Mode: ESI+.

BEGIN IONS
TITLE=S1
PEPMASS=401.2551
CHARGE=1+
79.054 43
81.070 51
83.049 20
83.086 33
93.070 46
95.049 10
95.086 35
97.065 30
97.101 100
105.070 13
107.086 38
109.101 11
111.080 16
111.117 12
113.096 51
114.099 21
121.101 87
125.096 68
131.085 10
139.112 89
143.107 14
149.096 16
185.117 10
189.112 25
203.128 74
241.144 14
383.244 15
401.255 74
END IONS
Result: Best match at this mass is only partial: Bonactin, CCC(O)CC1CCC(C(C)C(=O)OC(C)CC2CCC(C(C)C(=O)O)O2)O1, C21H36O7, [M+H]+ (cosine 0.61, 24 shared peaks). Losses from the precursor: H2O to 383.244. Small ions: 143.107 C8H15O2+, 139.112 C9H15O+, 131.085 C10H11+, 121.101 C9H13+, 113.096 C7H13O+, 111.117 C8H15+, 111.080 C7H11O+, 109.101 C8H13+, 107.086 C8H11+, 105.070 C8H9+, 97.101 C7H13+, 97.065 C6H9O+, 95.086 C7H11+, 95.049 C6H7O+, 93.070 C7H9+, 83.086 C6H11+, 83.049 C5H7O+, 81.070 C6H9+, 79.054 C6H7+. RT = 263 s

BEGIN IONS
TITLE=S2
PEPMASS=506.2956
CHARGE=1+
79.054 4
81.070 4 C6H9+
83.049 4
83.086 5 C6H11+
93.070 4 C7H9+
97.101 18 C7H13+
107.085 7 C8H11+
109.101 6 C8H13+
111.044 12 C6H7O2+
111.081 4 C7H11O+
121.101 8 C9H13+
125.096 28
135.117 7 C10H15+
145.101 6 C11H13+
153.127 10 C10H17O+
163.112 22 C11H15O+
171.101 9 C9H15O3+
173.096 5 C12H13O+
181.122 24 C11H17O2+
189.112 26 C9H17O4+
191.107 24 C12H15O2+
209.117 7 C12H17O3+
227.128 100 C12H19O4+
245.138 50 C12H21O5+
283.154 27 C15H23O5+
301.164 19 C15H25O6+
453.248 25 C24H37O8+
471.259 36 C24H39O9+
END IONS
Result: Likely formula C24H40O10 ([M+NH4]+, ion C24H44NO10+). Confidence 0.88. RT = 263 s

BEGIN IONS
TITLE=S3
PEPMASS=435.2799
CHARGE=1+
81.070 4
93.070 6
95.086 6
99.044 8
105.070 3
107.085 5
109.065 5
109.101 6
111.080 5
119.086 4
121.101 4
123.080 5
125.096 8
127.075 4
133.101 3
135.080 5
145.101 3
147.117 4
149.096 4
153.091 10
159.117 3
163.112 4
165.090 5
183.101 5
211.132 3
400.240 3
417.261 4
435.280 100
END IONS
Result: Small ions: 163.112 C11H15O+, 159.117 C12H15+, 147.117 C11H15+, 145.101 C11H13+, 133.101 C10H13+, 127.075 C7H11O2+, 123.080 C8H11O+, 121.101 C9H13+, 119.086 C9H11+, 111.080 C7H11O+, 109.101 C8H13+, 109.065 C7H9O+, 107.085 C8H11+, 105.070 C8H9+, 99.044 C5H7O2+, 95.086 C7H11+, 93.070 C7H9+, 81.070 C6H9+. RT = 265 s

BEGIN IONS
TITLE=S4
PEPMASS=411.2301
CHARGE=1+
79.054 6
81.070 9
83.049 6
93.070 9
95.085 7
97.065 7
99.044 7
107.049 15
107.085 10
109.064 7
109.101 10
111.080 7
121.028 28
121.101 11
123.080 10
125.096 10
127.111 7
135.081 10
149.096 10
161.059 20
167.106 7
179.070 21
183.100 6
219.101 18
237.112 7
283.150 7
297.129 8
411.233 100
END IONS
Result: Small ions: 123.080 C8H11O+, 121.101 C9H13+, 109.101 C8H13+, 109.064 C7H9O+, 107.085 C8H11+, 107.049 C7H7O+, 99.044 C5H7O2+, 97.065 C6H9O+, 95.085 C7H11+, 93.070 C7H9+, 83.049 C5H7O+, 81.070 C6H9+, 79.054 C6H7+. RT = 266 s

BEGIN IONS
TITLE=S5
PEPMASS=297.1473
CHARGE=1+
79.054 4
81.070 11 C6H9+
93.070 8 C7H9+
95.049 5 C6H7O+
95.086 9 C7H11+
99.044 4 C5H7O2+
99.080 7 C6H11O+
105.070 4
107.049 100 C7H7O+
107.085 8 C8H11+
109.065 8 C7H9O+
109.101 8 C8H13+
111.080 8 C7H11O+
119.085 6 C9H11+
121.101 5 C9H13+
123.080 4
125.096 5
133.065 15 C9H9O+
133.102 5 C10H13+
139.075 4
141.091 5 C8H13O2+
147.117 3
149.096 4
153.091 8 C9H13O2+
163.112 3
169.086 7 C9H13O3+
233.153 4
279.195 3
END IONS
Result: Tentative composition C19H21O3+. Confidence 0.66. RT = 267 s

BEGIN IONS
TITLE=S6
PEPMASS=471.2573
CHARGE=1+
81.070 17 C6H9+
83.049 15 C5H7O+
83.086 26 C6H11+
93.070 25 C7H9+
95.085 17 C7H11+
97.101 61 C7H13+
107.085 32 C8H11+
109.101 25 C8H13+
111.044 38 C6H7O2+
111.081 20 C7H11O+
113.096 15 C7H13O+
121.101 21 C9H13+
125.096 71
135.080 14
135.117 29 C10H15+
145.101 20 C11H13+
149.096 17
153.127 29 C10H17O+
163.112 56 C11H15O+
173.097 14 C12H13O+
181.122 56 C11H17O2+
189.112 31 C9H17O4+
191.107 41 C12H15O2+
209.117 24 C12H17O3+
227.128 100 C12H19O4+
283.154 17 C15H23O5+
453.249 25 C24H37O8+
471.258 58 precursor
END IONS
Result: Likely formula C24H38O9 ([M+H]+, ion C24H39O9+). Confidence 0.76. RT = 267 s

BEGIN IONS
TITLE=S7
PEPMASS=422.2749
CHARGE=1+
79.054 6 C6H7+
81.070 8 C6H9+
83.086 12 C6H11+
97.101 52 C7H13+
107.085 13 C8H11+
125.096 89
135.080 6
143.107 13 C8H15O2+
153.091 12 C9H13O2+
171.101 17 C9H15O3+
189.112 100 C9H17O4+
217.143 4
227.128 22 C12H19O4+
245.139 9
277.180 4
295.190 5 C17H27O4+
313.201 6 C17H29O5+
369.227 29 C20H33O6+
387.238 58 C20H35O7+
END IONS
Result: Tentative composition C20H40NO8+. RT = 268 s

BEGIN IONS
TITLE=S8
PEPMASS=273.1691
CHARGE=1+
79.054 26 C6H7+
81.070 25 C6H9+
83.085 32 C6H11+
91.054 16 C7H7+
93.070 24 C7H9+
97.101 96 C7H13+
107.086 47 C8H11+
109.101 17 C8H13+
111.044 18 C6H7O2+
111.080 22 C7H11O+
119.086 16 C9H11+
121.101 20 C9H13+
125.096 100
131.085 17 C10H11+
135.080 30
135.117 15 C10H15+
145.101 29 C11H13+
153.091 21 C9H13O2+
159.116 14 C12H15+
163.111 25 C11H15O+
173.097 17 C12H13O+
173.132 15 C13H17+
181.122 25 C11H17O2+
187.112 21 C13H15O+
189.112 37 C9H17O4+
191.106 20 C12H15O2+
217.144 17 C11H21O4+
227.126 26
END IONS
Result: Tentative composition C14H25O5+. Confidence 0.64. RT = 268 s

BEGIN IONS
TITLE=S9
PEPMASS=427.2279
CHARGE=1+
79.054 13 C6H7+
81.070 16 C6H9+
83.049 9 C5H7O+
83.086 28 C6H11+
91.054 15 C7H7+
93.070 28 C7H9+
95.049 7 C6H7O+
95.086 58 C7H11+
97.101 55 C7H13+
105.070 7 C8H9+
107.085 22 C8H11+
109.101 41 C8H13+
111.080 11 C7H11O+
119.086 27 C9H11+
123.081 7 C8H11O+
125.096 65
133.101 11 C10H13+
135.080 9
137.096 66 C9H13O+
155.107 9 C9H15O2+
165.092 12 C10H13O2+
189.112 27 C9H17O4+
205.050 14 C11H9O4+
227.128 31 C12H19O4+
239.128 29 C13H19O4+
357.097 8
409.221 11 C20H34NaO7+
427.231 100 precursor
END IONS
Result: Tentative composition C20H36NaO8+. RT = 269 s

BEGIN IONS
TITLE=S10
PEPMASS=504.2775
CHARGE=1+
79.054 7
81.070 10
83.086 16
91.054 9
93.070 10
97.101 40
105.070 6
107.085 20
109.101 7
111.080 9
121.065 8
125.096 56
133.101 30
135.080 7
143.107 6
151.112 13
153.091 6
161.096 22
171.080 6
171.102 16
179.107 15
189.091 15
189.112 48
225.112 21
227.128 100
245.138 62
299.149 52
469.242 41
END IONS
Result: Formula candidates: C28H42NO5S+, score 0.59. If C28H42NO5S+: main product ions: 469.242 C28H37O4S+, 245.138 C12H21O5+, 227.128 C12H19O4+, 225.112 C12H17O4+, 189.112 C9H17O4+, 189.091 C12H13O2+, 179.107 C11H15O2+, 171.102 C9H15O3+, 171.080 C12H11O+, 161.096 C11H13O+, 153.091 C9H13O2+, 151.112 C10H15O+, 143.107 C8H15O2+, 133.101 C10H13+, 121.065 C8H9O+, 111.080 C7H11O+, 109.101 C8H13+, 107.085 C8H11+, 105.070 C8H9+, 97.101 C7H13+, 93.070 C7H9+, 91.054 C7H7+, 83.086 C6H11+, 81.070 C6H9+, 79.054 C6H7+. Losses from the precursor: H2O + NH3 to 469.242. RT = 269 s

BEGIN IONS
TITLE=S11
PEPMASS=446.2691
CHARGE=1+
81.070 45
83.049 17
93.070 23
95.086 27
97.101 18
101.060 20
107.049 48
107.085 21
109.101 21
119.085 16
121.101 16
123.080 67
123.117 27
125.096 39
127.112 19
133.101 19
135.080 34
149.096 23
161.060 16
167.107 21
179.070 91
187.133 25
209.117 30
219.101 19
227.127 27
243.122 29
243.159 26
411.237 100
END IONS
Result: Small ions: 133.101 C10H13+, 127.112 C8H15O+, 123.117 C9H15+, 123.080 C8H11O+, 121.101 C9H13+, 119.085 C9H11+, 109.101 C8H13+, 107.085 C8H11+, 107.049 C7H7O+, 101.060 C5H9O2+, 97.101 C7H13+, 95.086 C7H11+, 93.070 C7H9+, 83.049 C5H7O+, 81.070 C6H9+. RT = 269 s

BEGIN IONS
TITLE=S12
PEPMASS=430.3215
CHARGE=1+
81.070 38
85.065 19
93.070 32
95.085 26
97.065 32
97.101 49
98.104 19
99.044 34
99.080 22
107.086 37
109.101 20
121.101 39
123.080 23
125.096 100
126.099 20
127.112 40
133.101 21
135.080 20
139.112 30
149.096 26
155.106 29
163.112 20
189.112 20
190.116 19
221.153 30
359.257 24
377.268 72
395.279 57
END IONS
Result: Small ions: 163.112 C11H15O+, 155.106 C9H15O2+, 139.112 C9H15O+, 133.101 C10H13+, 127.112 C8H15O+, 123.080 C8H11O+, 121.101 C9H13+, 109.101 C8H13+, 107.086 C8H11+, 99.080 C6H11O+, 99.044 C5H7O2+, 97.101 C7H13+, 97.065 C6H9O+, 95.085 C7H11+, 93.070 C7H9+, 85.065 C5H9O+, 81.070 C6H9+. RT = 269 s

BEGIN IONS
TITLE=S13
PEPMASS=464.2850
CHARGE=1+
81.070 20 C6H9+
83.049 8 C5H7O+
83.086 12 C6H11+
93.070 21 C7H9+
95.085 9 C7H11+
97.065 23 C6H9O+
97.101 64 C7H13+
107.085 22 C8H11+
109.101 8 C8H13+
111.117 9 C8H15+
121.101 47 C9H13+
125.096 84
139.075 8 C8H11O2+
139.112 74 C9H15O+
143.107 8 C8H15O2+
149.096 12
153.091 12 C9H13O2+
171.102 19 C9H15O3+
185.117 22 C10H17O3+
189.112 77 C9H17O4+
203.128 88 C10H19O4+
227.128 80 C12H19O4+
231.123 10 C11H19O5+
241.143 99 C13H21O4+
245.138 100 C12H21O5+
259.154 98 C13H23O5+
411.238 45 C22H35O7+
429.248 73 C22H37O8+
END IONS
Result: Tentative composition C22H42NO9+. RT = 270 s

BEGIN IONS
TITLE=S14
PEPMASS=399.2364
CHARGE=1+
79.054 9 C6H7+
81.070 40 C6H9+
83.086 65 C6H11+
93.070 20 C7H9+
95.086 23 C7H11+
97.101 42 C7H13+
99.081 11 C6H11O+
107.085 18 C8H11+
109.101 67 C8H13+
111.080 33 C7H11O+
119.085 8 C9H11+
121.065 8 C8H9O+
123.117 42 C9H15+
125.096 47
129.091 13 C7H13O2+
133.101 18 C10H13+
135.080 8
137.096 8 C9H13O+
139.075 7 C8H11O2+
157.086 13 C8H13O3+
163.112 7 C11H15O+
175.097 20 C8H15O4+
187.133 12 C10H19O3+
189.112 25 C9H17O4+
209.117 8 C12H17O3+
213.112 16 C11H17O4+
227.128 14 C12H19O4+
399.237 100 precursor
END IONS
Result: Tentative composition C21H35O7+. This ion alone may not settle the call. Confidence 0.81. RT = 270 s

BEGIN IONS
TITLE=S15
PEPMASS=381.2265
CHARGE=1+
79.054 9 C6H7+
81.070 17 C6H9+
93.070 18 C7H9+
95.086 18 C7H11+
99.044 9 C5H7O2+
99.080 12 C6H11O+
105.070 11 C8H9+
107.085 13 C8H11+
109.101 10 C8H13+
111.081 11 C7H11O+
119.085 12 C9H11+
121.065 9 C8H9O+
121.101 10 C9H13+
123.080 18 C8H11O+
125.096 15
127.112 9 C8H15O+
137.096 9 C9H13O+
145.101 10 C11H13+
149.096 12
163.112 12 C11H15O+
165.091 11 C10H13O2+
191.107 80 C12H15O2+
207.102 14 C12H15O3+
209.118 14 C12H17O3+
261.186 14 C17H25O2+
289.180 35 C18H25O3+
363.216 19 C21H31O5+
381.226 100 precursor
END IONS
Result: Composition C21H33O6+; not identified further. This scan alone may not settle the call. Confidence 0.96. RT = 271 s

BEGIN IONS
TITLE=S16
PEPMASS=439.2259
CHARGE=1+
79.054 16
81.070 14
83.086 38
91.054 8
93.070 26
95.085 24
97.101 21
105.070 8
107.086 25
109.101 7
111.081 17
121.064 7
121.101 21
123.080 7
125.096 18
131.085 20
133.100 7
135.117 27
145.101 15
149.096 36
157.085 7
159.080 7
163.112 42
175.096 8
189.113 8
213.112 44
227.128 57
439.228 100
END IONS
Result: Small ions: 163.112 C11H15O+, 145.101 C11H13+, 135.117 C10H15+, 131.085 C10H11+, 121.101 C9H13+, 121.064 C8H9O+, 111.081 C7H11O+, 109.101 C8H13+, 107.086 C8H11+, 105.070 C8H9+, 97.101 C7H13+, 95.085 C7H11+, 93.070 C7H9+, 91.054 C7H7+, 83.086 C6H11+, 81.070 C6H9+, 79.054 C6H7+. RT = 271 s

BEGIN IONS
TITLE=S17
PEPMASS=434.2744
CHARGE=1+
81.070 15 C6H9+
83.049 7 C5H7O+
83.086 21 C6H11+
85.065 6 C5H9O+
93.070 14 C7H9+
95.085 10 C7H11+
97.101 33 C7H13+
107.085 18 C8H11+
109.101 60 C8H13+
111.080 14 C7H11O+
119.085 6 C9H11+
123.080 7 C8H11O+
125.096 67
135.080 8
137.096 10 C9H13O+
153.091 7 C9H13O2+
155.106 15 C9H15O2+
163.112 7 C11H15O+
171.101 11 C9H15O3+
173.118 28 C9H17O3+
175.096 7 C8H15O4+
189.112 60 C9H17O4+
213.112 17 C11H17O4+
227.128 100 C12H19O4+
229.143 64 C12H21O4+
231.123 6 C11H19O5+
245.138 74 C12H21O5+
399.238 77 C21H35O7+
END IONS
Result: Likely formula C21H36O8 ([M+NH4]+, ion C21H40NO8+). Confidence 0.97. RT = 272 s

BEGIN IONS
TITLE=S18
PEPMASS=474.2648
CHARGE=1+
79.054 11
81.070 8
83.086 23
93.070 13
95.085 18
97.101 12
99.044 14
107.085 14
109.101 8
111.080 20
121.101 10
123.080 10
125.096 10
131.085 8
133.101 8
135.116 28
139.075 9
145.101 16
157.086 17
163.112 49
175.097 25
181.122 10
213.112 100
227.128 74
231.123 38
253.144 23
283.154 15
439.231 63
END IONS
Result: Small ions: 163.112 C11H15O+, 157.086 C8H13O3+, 145.101 C11H13+, 135.116 C10H15+, 133.101 C10H13+, 131.085 C10H11+, 123.080 C8H11O+, 121.101 C9H13+, 111.080 C7H11O+, 109.101 C8H13+, 107.085 C8H11+, 99.044 C5H7O2+, 97.101 C7H13+, 95.085 C7H11+, 93.070 C7H9+, 83.086 C6H11+, 81.070 C6H9+, 79.054 C6H7+. RT = 273 s

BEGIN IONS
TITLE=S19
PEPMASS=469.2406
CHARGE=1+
79.054 3 C6H7+
81.070 5 C6H9+
83.086 6 C6H11+
91.054 5 C7H7+
93.070 5 C7H9+
95.086 5 C7H11+
97.101 12 C7H13+
99.044 2 C5H7O2+
105.070 5 C8H9+
107.085 8 C8H11+
109.065 2 C7H9O+
109.101 5 C8H13+
111.081 3 C7H11O+
119.085 4 C9H11+
121.065 2 C8H9O+
121.101 3 C9H13+
123.080 5 C8H11O+
125.096 12
133.101 7 C10H13+
135.117 2 C10H15+
145.101 3 C11H13+
161.096 4 C11H13O+
163.112 3 C11H15O+
179.106 3 C11H15O2+
189.112 6 C9H17O4+
227.127 6 C12H19O4+
423.198 7 C20H32NaO8+
469.241 100 precursor
END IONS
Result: Tentative composition C22H38NaO9+. RT = 275 s

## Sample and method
Species named by the depositors: Homo sapiens
Instrument: Q Exactive
Extract: ethanol
Material: surface swab
Setting: house
Title: Homechem LCMS data
Accession: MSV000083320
